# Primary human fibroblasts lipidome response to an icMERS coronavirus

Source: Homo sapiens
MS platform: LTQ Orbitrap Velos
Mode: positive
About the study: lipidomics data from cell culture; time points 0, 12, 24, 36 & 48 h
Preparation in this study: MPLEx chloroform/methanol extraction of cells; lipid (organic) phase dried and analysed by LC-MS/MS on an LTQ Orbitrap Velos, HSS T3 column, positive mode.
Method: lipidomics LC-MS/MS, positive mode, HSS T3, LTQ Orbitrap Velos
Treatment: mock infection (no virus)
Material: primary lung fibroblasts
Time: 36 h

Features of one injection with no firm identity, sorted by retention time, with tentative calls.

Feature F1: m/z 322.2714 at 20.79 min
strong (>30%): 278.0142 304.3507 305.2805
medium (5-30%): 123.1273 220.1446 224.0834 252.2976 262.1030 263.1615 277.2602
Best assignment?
Ion formula C18H37NNaO2+; adduct and structure open. This ion alone may not settle the call. Much of the strong signal is not assigned to this ion.

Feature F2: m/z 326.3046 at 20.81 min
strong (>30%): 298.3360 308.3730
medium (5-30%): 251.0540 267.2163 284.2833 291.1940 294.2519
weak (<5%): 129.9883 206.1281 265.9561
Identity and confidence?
Best ion formula, uncertain: C20H40NO2+. Much of the strong signal is not assigned to this ion.

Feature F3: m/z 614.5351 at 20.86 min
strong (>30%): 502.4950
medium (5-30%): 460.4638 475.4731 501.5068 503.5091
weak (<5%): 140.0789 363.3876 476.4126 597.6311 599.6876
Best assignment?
Best ion formula, uncertain: C36H72NO6+. A better scan would help confirm this.

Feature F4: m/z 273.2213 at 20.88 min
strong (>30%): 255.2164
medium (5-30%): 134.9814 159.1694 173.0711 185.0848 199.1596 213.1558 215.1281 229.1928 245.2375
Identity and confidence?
Ion formula C19H29O+; adduct and structure open. A better scan would help confirm this. Much of the strong signal is not assigned to this ion.

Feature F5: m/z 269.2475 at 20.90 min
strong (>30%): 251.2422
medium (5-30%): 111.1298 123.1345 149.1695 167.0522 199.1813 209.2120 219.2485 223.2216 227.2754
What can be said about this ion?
Best ion formula, uncertain: C17H33O2+. Much of the strong signal is not assigned to this ion.

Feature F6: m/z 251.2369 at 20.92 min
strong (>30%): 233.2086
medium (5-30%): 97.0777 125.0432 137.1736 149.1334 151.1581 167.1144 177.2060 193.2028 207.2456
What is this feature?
Ion formula C17H31O+; adduct and structure open. A better scan would help confirm this. Much of the strong signal is not assigned to this ion.

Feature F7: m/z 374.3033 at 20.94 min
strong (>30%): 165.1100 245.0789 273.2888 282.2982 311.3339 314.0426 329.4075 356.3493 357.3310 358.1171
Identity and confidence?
Best ion formula, uncertain: C22H41NNaO2+. This ion alone may not settle the call. Much of the strong signal is not assigned to this ion.

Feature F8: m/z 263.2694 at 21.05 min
strong (>30%): 132.1384 [C7H18NO+]
medium (5-30%): 95.0855 [C7H11+] 104.9921 109.1016 [C8H13+] 123.1168 [C9H15+] 245.2267 263.2655
weak (<5%): 121.1015 [C9H13+] 135.0802 135.1165
Best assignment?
Best ion formula, uncertain: C14H35N2O2+.

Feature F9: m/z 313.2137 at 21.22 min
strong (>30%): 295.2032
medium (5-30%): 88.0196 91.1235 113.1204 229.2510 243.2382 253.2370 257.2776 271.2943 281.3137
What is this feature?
Ion formula C19H30NaO2+; adduct and structure open. This ion alone may not settle the call.

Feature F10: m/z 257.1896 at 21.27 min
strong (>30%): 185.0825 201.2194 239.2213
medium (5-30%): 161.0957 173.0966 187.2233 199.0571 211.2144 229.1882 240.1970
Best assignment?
Ion formula C18H25O+; adduct and structure open. A better scan would help confirm this. Much of the strong signal is not assigned to this ion.

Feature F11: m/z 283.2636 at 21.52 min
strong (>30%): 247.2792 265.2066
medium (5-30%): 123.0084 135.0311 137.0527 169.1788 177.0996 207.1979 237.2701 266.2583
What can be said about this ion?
Ion formula C18H35O2+; adduct and structure open. A better scan would help confirm this. Much of the strong signal is not assigned to this ion.

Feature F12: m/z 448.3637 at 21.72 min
strong (>30%): 171.0648 [C8H11O4+] 403.3643
medium (5-30%): 329.1388 341.9706 371.2309 385.3379 388.2544 430.2994 431.3213 432.1136
Identity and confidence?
Best ion formula, uncertain: C24H50NO6+.

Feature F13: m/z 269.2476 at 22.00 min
strong (>30%): 251.2359 [C17H31O+ loss of H2O]
medium (5-30%): 163.1329 167.1413 219.2803 223.2733
weak (<5%): 123.0723 157.0035 185.2132 227.1791 252.2652
Best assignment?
Ion C17H33O2+, likely [M+H]+ of C17H32O2; structure open.

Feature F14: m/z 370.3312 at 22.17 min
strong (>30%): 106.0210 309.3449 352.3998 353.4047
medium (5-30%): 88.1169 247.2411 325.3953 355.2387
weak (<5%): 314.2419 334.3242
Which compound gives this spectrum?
Ion formula C22H44NO3+; adduct and structure open. A better scan would help confirm this. Much of the strong signal is not assigned to this ion.

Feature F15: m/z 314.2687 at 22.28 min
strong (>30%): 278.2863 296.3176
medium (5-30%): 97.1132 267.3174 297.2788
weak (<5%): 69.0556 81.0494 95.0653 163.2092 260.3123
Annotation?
Best ion formula, uncertain: C18H36NO3+. Much of the strong signal is not assigned to this ion.

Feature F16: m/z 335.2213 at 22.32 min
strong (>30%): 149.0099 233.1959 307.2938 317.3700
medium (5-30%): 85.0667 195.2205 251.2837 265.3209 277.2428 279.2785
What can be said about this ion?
Best ion formula, uncertain: C20H31O4+. Much of the strong signal is not assigned to this ion.

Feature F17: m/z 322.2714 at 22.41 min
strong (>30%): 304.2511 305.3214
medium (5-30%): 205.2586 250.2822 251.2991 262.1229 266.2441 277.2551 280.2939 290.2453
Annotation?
Ion formula C18H37NNaO2+; adduct and structure open. This ion alone may not settle the call.

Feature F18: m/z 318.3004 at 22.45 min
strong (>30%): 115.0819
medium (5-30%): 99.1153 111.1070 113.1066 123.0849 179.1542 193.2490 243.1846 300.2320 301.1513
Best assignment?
Best ion formula, uncertain: C18H40NO3+. Much of the strong signal is not assigned to this ion.

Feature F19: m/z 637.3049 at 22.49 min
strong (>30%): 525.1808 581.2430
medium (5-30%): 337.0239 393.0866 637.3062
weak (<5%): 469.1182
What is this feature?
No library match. Ranked ion formulas (unconfirmed): C29H49O15+ (92% of fragment height); C33H51O8P2+ (100% of fragment height). If right, neutral C29H48O15, [M+H]+. Under C29H49O15+: peaks explained: 581.2430 C25H41O15+, 525.1808 C21H33O15+, 469.1182 C17H25O15+, 393.0866 C11H21O15+, 337.0239 C7H13O15+. Losses from the precursor: C4H8 to 581.2430.

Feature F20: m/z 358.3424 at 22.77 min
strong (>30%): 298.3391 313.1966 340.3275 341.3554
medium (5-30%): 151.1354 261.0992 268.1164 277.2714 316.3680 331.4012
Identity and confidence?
Best ion formula, uncertain: C20H44N3O2+. A better scan would help confirm this. Much of the strong signal is not assigned to this ion.

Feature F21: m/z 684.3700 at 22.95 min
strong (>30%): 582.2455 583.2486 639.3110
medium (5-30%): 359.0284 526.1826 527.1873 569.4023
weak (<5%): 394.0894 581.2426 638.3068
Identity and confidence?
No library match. Ranked ion formulas (unconfirmed): C36H55NNaO10+ (75% of fragment height). Losses from the precursor: C2H7N to 639.3110.

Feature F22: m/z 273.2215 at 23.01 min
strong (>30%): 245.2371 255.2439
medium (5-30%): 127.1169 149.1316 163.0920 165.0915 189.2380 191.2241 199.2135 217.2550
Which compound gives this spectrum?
Ion formula C19H29O+; adduct and structure open. A better scan would help confirm this. Much of the strong signal is not assigned to this ion.

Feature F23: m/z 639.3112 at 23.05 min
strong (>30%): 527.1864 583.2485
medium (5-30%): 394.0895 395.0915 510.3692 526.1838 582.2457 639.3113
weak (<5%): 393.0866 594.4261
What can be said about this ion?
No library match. Ranked ion formulas (unconfirmed): C31H47N2O12+ (64% of fragment height). Losses from the precursor: C4H8 to 583.2485.

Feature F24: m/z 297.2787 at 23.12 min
strong (>30%): 135.1169 [C10H15+] 149.1324 [C11H17+] 247.2421 [C18H31+ loss of CH6O2] 265.2524 [C18H33O+ loss of CH4O]
medium (5-30%): 95.0852 [C7H11+] 97.1009 [C7H13+] 109.1010 [C8H13+] 121.1010 [C9H13+] 163.1481 [C12H19+] 177.1638
Annotation?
Ion C19H37O2+, likely [M+H]+ of C19H36O2; structure open.

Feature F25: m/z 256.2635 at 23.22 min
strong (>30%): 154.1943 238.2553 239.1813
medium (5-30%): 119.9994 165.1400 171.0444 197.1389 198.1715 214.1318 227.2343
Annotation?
Best ion formula, uncertain: C16H34NO+. Much of the strong signal is not assigned to this ion.

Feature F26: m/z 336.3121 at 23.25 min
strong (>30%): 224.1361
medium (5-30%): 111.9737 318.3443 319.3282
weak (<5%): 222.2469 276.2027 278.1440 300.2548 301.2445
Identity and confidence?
Ion formula C19H38N5+; adduct and structure open. A better scan would help confirm this. Much of the strong signal is not assigned to this ion.

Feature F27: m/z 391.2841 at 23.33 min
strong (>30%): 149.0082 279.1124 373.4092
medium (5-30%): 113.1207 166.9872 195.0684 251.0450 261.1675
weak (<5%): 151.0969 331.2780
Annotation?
Best ion formula, uncertain: C24H39O4+. A better scan would help confirm this. Much of the strong signal is not assigned to this ion.

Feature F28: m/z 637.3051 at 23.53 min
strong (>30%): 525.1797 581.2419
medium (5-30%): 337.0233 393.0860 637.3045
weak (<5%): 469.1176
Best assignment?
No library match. Ranked ion formulas (unconfirmed): C29H49O15+ (91% of fragment height). If right, neutral C29H48O15, [M+H]+. Under C29H49O15+: fragments: 581.2419 C25H41O15+, 525.1797 C21H33O15+, 469.1176 C17H25O15+, 393.0860 C11H21O15+, 337.0233 C7H13O15+. Losses from the precursor: C4H8 to 581.2419.

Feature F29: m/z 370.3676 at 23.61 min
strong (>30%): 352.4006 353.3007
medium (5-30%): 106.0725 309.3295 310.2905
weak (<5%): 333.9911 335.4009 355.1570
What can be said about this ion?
Ion formula C23H48NO2+; adduct and structure open. A better scan would help confirm this. Much of the strong signal is not assigned to this ion.

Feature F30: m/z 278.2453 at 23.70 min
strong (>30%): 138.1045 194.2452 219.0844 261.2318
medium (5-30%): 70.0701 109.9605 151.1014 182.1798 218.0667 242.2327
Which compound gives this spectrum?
Best ion formula, uncertain: C16H33NNaO+. This ion alone may not settle the call. Much of the strong signal is not assigned to this ion.

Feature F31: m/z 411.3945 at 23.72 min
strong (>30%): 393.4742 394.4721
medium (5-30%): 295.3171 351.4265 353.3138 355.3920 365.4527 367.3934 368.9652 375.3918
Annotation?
Best ion formula, uncertain: C25H51N2O2+. A better scan would help confirm this. Much of the strong signal is not assigned to this ion.

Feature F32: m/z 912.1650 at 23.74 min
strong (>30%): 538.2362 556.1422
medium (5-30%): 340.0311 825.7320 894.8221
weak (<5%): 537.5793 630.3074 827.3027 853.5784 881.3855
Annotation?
[M+H]+ of C27H44N7O20P3S; best candidate, uncertain: 3-Hydroxy-3-methylglutaryl-CoA, CC(O)(CC(=O)O)CC(=O)SCCNC(=O)CCNC(=O)C(O)C(C)(C)COP(=O)(O)OP(=O)(O)OCC1OC(n2cnc3c(N)ncnc32)C(O)C1OP(=O)(O)O.
Possible structures for C27H44N7O20P3S [M+H]+ (probability): 3-Hydroxy-3-methylglutaryl-CoA, CC(O)(CC(=O)O)CC(=O)SCCNC(=O)CCNC(=O)C(O)C(C)(C)COP(=O)(O)OP(=O)(O)OCC1OC(n2cnc3c(N)ncnc32)C(O)C1OP(=O)(O)O 0.58 | 3-Hydroxyadipyl-CoA, CC(C)(COP(=O)(O)OP(=O)(O)OCC1OC(n2cnc3c(N)ncnc32)C(O)C1OP(=O)(O)O)C(O)C(=O)NCCC(=O)NCCSC(=O)CC(O)CCC(=O)O 0.10 | 2-hydroxyadipoyl-CoA, CC(C)(COP(=O)(O)OP(=O)(O)OCC1OC(n2cnc3c(N)ncnc32)C(O)C1OP(=O)(O)O)C(O)C(=O)NCCC(=O)NCCSC(=O)C(O)CCCC(=O)O 0.04 | CC(O)(CCC(=O)SCCNC(=O)CCNC(=O)C(O)C(C)(C)COP(=O)(O)OP(=O)(O)OCC1OC(n2cnc3c(N)ncnc32)C(O)C1OP(=O)(O)O)C(=O)O 0.03 | other 0.25

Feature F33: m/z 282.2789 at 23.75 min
strong (>30%): 282.2792 [C18H36NO+ precursor]
medium (5-30%): 95.0853 [C7H11+] 97.1010 [C7H13+] 111.1167 [C8H15+] 114.0912 [C6H12NO+] 121.1012 [C9H13+] 135.1169 [C10H15+] 149.1325 [C11H17+] 247.2421 [C18H31+ loss of H2O + NH3] 265.2525 [C18H33O+ loss of NH3]
Identity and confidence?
A weak lead: FA 18:1 amide, C18H35NO, [M+H]+.

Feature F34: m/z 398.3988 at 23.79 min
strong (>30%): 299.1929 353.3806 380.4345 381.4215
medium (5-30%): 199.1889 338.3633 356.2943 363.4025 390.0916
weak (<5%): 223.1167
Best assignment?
Best ion formula, uncertain: C25H52NO2+. Much of the strong signal is not assigned to this ion.
